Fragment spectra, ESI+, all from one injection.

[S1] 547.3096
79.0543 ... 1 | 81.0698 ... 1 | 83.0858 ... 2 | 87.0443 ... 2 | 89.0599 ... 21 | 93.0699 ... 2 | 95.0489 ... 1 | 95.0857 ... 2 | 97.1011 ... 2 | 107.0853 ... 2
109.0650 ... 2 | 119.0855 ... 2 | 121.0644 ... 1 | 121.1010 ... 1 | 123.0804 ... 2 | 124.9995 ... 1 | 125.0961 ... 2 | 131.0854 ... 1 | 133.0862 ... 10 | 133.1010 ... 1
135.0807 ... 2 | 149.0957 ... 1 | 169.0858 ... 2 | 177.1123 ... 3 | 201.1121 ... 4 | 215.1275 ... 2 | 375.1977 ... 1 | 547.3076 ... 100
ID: Tentative composition C25H48NaO11+. Another ion of the same compound would help confirm this. Estimated probability 0.64. Elutes at 7.8 min.
Peak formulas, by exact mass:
  m/z 79.0543 C6H7+
  m/z 81.0698 C6H9+
  m/z 83.0858 C6H11+
  m/z 87.0443 C4H7O2+
  m/z 89.0599 C4H9O2+
  m/z 93.0699 C7H9+
  m/z 95.0489 C6H7O+
  m/z 95.0857 C7H11+
  m/z 97.1011 C7H13+
  m/z 107.0853 C8H11+
  m/z 109.0650 C7H9O+
  m/z 119.0855 C9H11+
  m/z 121.0644 C8H9O+
  m/z 121.1010 C9H13+
  m/z 123.0804 C8H11O+
  m/z 125.0961 C8H13O+
  m/z 131.0854 C10H11+
  m/z 135.0807 C9H11O+
  m/z 149.0957 C10H13O+
  m/z 169.0858 C9H13O3+
  m/z 201.1121 C10H17O4+
  m/z 215.1275 C11H19O4+
  m/z 547.3076 C25H48NaO11+ precursor

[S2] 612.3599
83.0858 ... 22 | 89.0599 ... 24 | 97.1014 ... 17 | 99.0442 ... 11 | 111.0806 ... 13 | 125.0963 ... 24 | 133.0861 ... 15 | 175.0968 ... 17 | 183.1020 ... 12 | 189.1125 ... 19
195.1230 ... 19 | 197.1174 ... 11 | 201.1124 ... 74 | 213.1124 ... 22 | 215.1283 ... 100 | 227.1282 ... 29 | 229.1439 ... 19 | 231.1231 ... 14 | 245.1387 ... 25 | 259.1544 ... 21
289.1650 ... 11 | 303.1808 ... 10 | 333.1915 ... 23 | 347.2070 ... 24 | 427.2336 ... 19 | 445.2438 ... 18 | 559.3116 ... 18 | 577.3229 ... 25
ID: Tentative composition C28H54NO13+. Estimated probability 0.53. Elutes at 7.8 min.
Peak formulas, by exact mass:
  m/z 83.0858 C6H11+
  m/z 89.0599 C4H9O2+
  m/z 97.1014 C7H13+
  m/z 99.0442 C5H7O2+
  m/z 111.0806 C7H11O+
  m/z 125.0963 C8H13O+
  m/z 175.0968 C8H15O4+
  m/z 183.1020 C10H15O3+
  m/z 189.1125 C9H17O4+
  m/z 195.1230 C8H19O5+
  m/z 197.1174 C11H17O3+
  m/z 201.1124 C10H17O4+
  m/z 213.1124 C11H17O4+
  m/z 215.1283 C11H19O4+
  m/z 227.1282 C12H19O4+
  m/z 229.1439 C12H21O4+
  m/z 231.1231 C11H19O5+
  m/z 245.1387 C12H21O5+
  m/z 259.1544 C13H23O5+
  m/z 289.1650 C14H25O6+
  m/z 303.1808 C15H27O6+
  m/z 333.1915 C16H29O7+
  m/z 347.2070 C17H31O7+
  m/z 559.3116 C28H47O11+ loss of 2 H2O + NH3
  m/z 577.3229 C28H49O12+ loss of H2O + NH3

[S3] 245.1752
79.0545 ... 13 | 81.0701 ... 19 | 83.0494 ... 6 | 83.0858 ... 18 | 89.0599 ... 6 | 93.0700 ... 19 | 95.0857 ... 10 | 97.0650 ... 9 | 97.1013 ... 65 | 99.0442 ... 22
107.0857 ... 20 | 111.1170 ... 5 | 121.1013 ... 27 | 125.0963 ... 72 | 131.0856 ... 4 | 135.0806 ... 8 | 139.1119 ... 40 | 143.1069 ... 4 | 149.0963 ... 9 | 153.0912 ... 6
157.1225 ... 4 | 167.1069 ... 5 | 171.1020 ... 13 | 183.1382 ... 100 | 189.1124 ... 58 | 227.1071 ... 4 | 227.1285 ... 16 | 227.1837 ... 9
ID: C13H25O4+; most likely C13H24O4 as [M+H]+. No structure assigned. Estimated probability 0.78. Elutes at 7.5 min.
Peak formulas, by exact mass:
  m/z 79.0545 C6H7+
  m/z 81.0701 C6H9+
  m/z 83.0494 C5H7O+
  m/z 83.0858 C6H11+
  m/z 89.0599 C4H9O2+
  m/z 93.0700 C7H9+
  m/z 95.0857 C7H11+
  m/z 97.0650 C6H9O+
  m/z 97.1013 C7H13+
  m/z 99.0442 C5H7O2+
  m/z 107.0857 C8H11+
  m/z 111.1170 C8H15+
  m/z 121.1013 C9H13+
  m/z 125.0963 C8H13O+
  m/z 131.0856 C10H11+
  m/z 139.1119 C9H15O+
  m/z 143.1069 C8H15O2+
  m/z 149.0963 C10H13O+ loss of C3H12O3
  m/z 167.1069 C10H15O2+ loss of C3H10O2
  m/z 171.1020 C9H15O3+ loss of C4H10O
  m/z 183.1382 C11H19O2+ loss of C2H6O2
  m/z 189.1124 C9H17O4+ loss of C4H8

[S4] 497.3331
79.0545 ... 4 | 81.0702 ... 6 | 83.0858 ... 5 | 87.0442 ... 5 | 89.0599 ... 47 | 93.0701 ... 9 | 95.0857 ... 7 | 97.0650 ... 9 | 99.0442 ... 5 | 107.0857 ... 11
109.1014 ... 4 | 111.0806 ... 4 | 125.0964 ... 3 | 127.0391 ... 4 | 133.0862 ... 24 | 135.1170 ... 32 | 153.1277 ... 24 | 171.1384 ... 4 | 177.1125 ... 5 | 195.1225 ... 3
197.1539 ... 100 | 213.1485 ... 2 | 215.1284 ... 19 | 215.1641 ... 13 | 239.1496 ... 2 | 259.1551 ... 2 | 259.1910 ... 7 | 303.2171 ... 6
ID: Tentative composition C24H49O10+. Estimated probability 0.51. Elutes at 7.6 min.
Peak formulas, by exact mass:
  m/z 81.0702 C6H9+
  m/z 83.0858 C6H11+
  m/z 87.0442 C4H7O2+
  m/z 89.0599 C4H9O2+
  m/z 93.0701 C7H9+
  m/z 95.0857 C7H11+
  m/z 97.0650 C6H9O+
  m/z 99.0442 C5H7O2+
  m/z 107.0857 C8H11+
  m/z 109.1014 C8H13+
  m/z 127.0391 C6H7O3+
  m/z 135.1170 C10H15+
  m/z 153.1277 C10H17O+
  m/z 197.1539 C12H21O2+
  m/z 215.1284 C11H19O4+
  m/z 215.1641 C12H23O3+
  m/z 259.1910 C14H27O4+
  m/z 303.2171 C16H31O5+

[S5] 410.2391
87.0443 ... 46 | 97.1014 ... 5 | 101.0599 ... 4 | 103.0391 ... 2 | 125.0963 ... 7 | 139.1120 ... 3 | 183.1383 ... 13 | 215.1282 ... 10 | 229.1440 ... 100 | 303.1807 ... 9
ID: Tentative composition C18H36NO9+. Estimated probability 0.70. Elutes at 7.9 min.
Peak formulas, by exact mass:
  m/z 87.0443 C4H7O2+
  m/z 97.1014 C7H13+
  m/z 101.0599 C5H9O2+
  m/z 125.0963 C8H13O+
  m/z 183.1383 C11H19O2+
  m/z 215.1282 C11H19O4+
  m/z 229.1440 C12H21O4+
  m/z 303.1807 C15H27O6+
Possible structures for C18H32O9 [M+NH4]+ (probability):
  10% CCCCCC(CC(=O)OC(C)CC(=O)O)OC1OC(C)C(O)C(O)C1O
  90% other

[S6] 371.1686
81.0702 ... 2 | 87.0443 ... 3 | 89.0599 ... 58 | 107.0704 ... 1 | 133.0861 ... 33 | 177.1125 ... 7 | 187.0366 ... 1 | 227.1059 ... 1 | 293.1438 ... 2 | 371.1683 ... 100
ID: C16H28NaO8+; most likely C16H28O8 as [M+Na]+. No structure assigned. Another ion of the same compound would help confirm this. Estimated probability 0.71. Elutes at 7.2 min.
Peak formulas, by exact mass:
  m/z 81.0702 C6H9+
  m/z 87.0443 C4H7O2+
  m/z 89.0599 C4H9O2+
  m/z 371.1683 C16H28NaO8+ precursor

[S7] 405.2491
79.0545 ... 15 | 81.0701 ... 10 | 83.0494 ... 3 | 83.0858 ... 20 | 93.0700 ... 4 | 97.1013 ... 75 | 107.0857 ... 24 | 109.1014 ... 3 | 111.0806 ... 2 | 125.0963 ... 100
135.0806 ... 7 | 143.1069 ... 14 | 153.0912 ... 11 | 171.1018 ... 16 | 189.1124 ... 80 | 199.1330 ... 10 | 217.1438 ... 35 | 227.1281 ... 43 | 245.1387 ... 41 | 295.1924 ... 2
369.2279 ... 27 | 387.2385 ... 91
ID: Tentative composition C20H37O8+. Elutes at 7.6 min.
Peak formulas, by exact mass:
  m/z 79.0545 C6H7+
  m/z 81.0701 C6H9+
  m/z 83.0858 C6H11+
  m/z 93.0700 C7H9+
  m/z 97.1013 C7H13+
  m/z 107.0857 C8H11+
  m/z 125.0963 C8H13O+
  m/z 135.0806 C9H11O+
  m/z 143.1069 C8H15O2+
  m/z 153.0912 C9H13O2+
  m/z 171.1018 C9H15O3+
  m/z 189.1124 C9H17O4+
  m/z 199.1330 C11H19O3+
  m/z 217.1438 C11H21O4+
  m/z 227.1281 C12H19O4+
  m/z 245.1387 C12H21O5+
  m/z 369.2279 C20H33O6+ loss of 2 H2O
  m/z 387.2385 C20H35O7+ loss of H2O

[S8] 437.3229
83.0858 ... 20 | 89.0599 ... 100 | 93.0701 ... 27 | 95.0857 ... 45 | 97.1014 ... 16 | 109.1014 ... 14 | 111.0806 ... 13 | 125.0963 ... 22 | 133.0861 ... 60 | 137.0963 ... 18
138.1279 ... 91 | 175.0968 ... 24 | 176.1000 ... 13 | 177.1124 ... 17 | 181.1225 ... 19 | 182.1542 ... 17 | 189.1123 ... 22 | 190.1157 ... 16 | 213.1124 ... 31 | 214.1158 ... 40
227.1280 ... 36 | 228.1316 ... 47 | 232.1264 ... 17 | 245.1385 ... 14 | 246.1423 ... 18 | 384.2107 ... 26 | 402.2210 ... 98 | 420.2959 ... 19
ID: Tentative composition C21H45N2O7+. Another ion of the same compound would help confirm this. Estimated probability 0.58. Elutes at 7.5 min.
Peak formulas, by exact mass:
  m/z 83.0858 C6H11+
  m/z 89.0599 C4H9O2+
  m/z 93.0701 C7H9+
  m/z 95.0857 C7H11+
  m/z 97.1014 C7H13+
  m/z 109.1014 C8H13+
  m/z 111.0806 C7H11O+
  m/z 125.0963 C8H13O+
  m/z 137.0963 C9H13O+
  m/z 138.1279 C9H16N+
  m/z 175.0968 C8H15O4+
  m/z 181.1225 C11H17O2+
  m/z 182.1542 C11H20NO+
  m/z 189.1123 C9H17O4+
  m/z 213.1124 C11H17O4+
  m/z 227.1280 C12H19O4+
  m/z 420.2959 C21H42NO7+ loss of NH3

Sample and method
Source given for the study: environmental samples
Instrument: Q Exactive
Material: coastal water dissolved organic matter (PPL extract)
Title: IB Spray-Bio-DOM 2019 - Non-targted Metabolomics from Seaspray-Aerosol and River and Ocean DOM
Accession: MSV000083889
